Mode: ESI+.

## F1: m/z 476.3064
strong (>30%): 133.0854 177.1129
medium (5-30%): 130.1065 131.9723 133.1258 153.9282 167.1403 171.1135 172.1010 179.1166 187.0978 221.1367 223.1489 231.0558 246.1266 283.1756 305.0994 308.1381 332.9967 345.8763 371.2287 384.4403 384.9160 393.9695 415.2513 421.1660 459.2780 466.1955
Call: Tentatively decaethylene glycol, OCCOCCOCCOCCOCCOCCOCCOCCOCCOCCO (C20H42O11, [M+NH4]+). (p = 0.52). Elutes at 1.4 min.
Structure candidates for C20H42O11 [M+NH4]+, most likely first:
  decaethylene glycol, OCCOCCOCCOCCOCCOCCOCCOCCOCCOCCO 0.52
  not listed 0.48
Annotated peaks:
  m/z 459.2780 C20H43O11+ (loss of NH3)
  m/z 415.2513 C18H39O10+ (loss of C2H7NO)
  m/z 371.2287 C16H35O9+ (loss of C4H11NO2)
  m/z 283.1756 C12H27O7+ (loss of C8H19NO4)
  m/z 223.1489 C17H19+
  m/z 221.1367 C10H21O5+
  m/z 187.0978 C9H15O4+
  m/z 177.1129 C8H17O4+
  m/z 133.0854 C6H13O3+

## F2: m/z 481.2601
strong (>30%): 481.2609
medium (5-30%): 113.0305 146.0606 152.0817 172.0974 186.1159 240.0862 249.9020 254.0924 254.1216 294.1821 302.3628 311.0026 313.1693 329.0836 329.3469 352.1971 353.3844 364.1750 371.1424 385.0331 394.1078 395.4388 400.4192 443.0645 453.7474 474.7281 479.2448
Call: Tentative composition C20H42NaO11+. Another ion of the same compound would help confirm this. Elutes at 1.5 min.

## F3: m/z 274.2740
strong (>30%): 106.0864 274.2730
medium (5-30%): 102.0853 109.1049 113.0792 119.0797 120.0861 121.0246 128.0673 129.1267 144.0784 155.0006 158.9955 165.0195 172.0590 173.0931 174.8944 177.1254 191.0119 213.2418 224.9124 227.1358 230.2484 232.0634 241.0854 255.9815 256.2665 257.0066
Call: Tentative composition C16H36NO2+. Elutes at 2.0 min.

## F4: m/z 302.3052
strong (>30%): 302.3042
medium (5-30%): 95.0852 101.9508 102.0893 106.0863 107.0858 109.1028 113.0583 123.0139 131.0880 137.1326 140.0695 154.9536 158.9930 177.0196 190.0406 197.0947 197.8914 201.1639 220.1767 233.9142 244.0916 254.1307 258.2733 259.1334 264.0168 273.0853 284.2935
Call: Tentative composition C18H40NO2+. Elutes at 2.2 min.

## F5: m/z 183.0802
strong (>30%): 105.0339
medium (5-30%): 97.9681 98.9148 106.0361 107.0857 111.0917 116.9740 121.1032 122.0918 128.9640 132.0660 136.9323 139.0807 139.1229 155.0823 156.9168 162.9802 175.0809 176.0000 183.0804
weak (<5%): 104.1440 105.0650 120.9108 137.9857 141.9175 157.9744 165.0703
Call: Tentatively Benzophenone, O=C(c1ccccc1)c1ccccc1 (C13H10O, [M+H]+). (p = 0.57). Elutes at 2.3 min.
Structure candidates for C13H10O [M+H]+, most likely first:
  Benzophenone, O=C(c1ccccc1)c1ccccc1 0.57
  Atractylodin, CC=CC#CC#CC=Cc1ccco1 0.08
  Carlina oxide, C(#Cc1ccco1)Cc1ccccc1 0.06
  not listed 0.29
Annotated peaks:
  m/z 183.0804 C13H11O+ (precursor)
  m/z 165.0703 C13H9+ (loss of H2O)
  m/z 105.0339 C7H5O+ (loss of C6H6)

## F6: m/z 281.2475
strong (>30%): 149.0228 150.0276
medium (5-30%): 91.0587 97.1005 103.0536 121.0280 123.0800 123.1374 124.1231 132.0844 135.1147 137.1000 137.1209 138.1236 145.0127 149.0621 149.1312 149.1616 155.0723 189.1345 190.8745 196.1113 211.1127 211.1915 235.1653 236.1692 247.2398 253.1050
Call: Tentative composition C18H33O2+. Another ion of the same compound would help confirm this. Much of the strong signal is not assigned to this ion. Elutes at 2.7 min.

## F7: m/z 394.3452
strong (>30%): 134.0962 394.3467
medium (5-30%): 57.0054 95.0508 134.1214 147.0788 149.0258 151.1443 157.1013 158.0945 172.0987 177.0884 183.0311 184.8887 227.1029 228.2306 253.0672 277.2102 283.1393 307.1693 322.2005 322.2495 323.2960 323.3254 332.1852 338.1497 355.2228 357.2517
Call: [M+H]+ of C28H43N, probably DODPA, CC(C)(C)CC(C)(C)c1ccc(Nc2ccc(C(C)(C)CC(C)(C)C)cc2)cc1. Elutes at 2.9 min.

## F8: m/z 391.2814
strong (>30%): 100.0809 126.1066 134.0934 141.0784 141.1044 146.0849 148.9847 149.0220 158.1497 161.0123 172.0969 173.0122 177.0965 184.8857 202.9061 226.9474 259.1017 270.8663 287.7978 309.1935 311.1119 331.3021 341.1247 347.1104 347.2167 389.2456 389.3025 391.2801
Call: Tentative composition C24H39O4+. A better scan would help confirm this. Much of the strong signal is not assigned to this ion. Elutes at 3.2 min.

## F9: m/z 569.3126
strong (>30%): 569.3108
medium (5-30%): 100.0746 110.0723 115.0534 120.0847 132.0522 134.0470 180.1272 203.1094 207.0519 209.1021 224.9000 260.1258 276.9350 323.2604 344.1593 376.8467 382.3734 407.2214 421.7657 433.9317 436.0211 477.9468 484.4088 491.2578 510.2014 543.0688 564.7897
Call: Tentative composition C24H50NaO13+. Another ion of the same compound would help confirm this. Elutes at 5.5 min.

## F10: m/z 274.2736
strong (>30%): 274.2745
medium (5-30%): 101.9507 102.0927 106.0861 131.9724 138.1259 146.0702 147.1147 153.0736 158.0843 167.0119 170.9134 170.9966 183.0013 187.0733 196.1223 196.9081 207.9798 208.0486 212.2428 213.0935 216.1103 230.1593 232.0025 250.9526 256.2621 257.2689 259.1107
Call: Tentative composition C16H36NO2+. Elutes at 6.0 min.

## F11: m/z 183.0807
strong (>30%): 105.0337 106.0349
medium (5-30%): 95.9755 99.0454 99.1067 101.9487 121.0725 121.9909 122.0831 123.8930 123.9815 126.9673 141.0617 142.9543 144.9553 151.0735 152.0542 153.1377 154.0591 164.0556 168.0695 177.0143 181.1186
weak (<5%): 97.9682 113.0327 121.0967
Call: Tentatively Benzophenone, O=C(c1ccccc1)c1ccccc1 (C13H10O, [M+H]+). (p = 0.57). Elutes at 6.3 min.
Structure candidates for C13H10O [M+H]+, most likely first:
  Benzophenone, O=C(c1ccccc1)c1ccccc1 0.57
  not listed 0.43
Annotated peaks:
  m/z 105.0337 C7H5O+ (loss of C6H6)

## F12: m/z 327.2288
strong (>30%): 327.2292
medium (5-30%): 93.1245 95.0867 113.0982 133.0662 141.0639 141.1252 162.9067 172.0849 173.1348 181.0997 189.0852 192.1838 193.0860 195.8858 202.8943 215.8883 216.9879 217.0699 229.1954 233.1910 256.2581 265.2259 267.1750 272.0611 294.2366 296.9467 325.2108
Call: Ion formula C20H32NaO2+; adduct and structure open. Another ion of the same compound would help confirm this. Elutes at 6.7 min.

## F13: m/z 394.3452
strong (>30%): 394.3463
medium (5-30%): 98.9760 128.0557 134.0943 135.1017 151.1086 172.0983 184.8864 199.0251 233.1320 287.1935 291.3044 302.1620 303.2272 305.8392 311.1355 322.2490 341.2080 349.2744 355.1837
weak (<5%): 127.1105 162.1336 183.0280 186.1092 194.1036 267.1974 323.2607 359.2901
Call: Tentative composition C28H44N+. A better scan would help confirm this. Elutes at 6.9 min.

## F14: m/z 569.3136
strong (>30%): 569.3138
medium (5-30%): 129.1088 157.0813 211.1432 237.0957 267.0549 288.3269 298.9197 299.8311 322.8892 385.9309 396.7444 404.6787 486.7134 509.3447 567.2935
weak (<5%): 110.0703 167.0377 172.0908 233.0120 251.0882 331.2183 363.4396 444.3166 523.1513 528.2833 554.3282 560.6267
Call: Tentative composition C24H50NaO13+. Another ion of the same compound would help confirm this. Elutes at 9.5 min.

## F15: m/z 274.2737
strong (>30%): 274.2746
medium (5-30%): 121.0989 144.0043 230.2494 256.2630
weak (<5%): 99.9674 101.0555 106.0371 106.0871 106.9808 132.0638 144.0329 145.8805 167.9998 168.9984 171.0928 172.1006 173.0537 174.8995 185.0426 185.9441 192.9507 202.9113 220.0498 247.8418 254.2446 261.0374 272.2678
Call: Tentative composition C16H36NO2+. Elutes at 10.0 min.

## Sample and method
Instrument: maXis
Study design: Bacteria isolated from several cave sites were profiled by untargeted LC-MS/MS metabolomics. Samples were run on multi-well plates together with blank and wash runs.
Run type: blank
Study: Cave Bacteria Metabolic Profiling
Tags: Cave Bacteria
Accession: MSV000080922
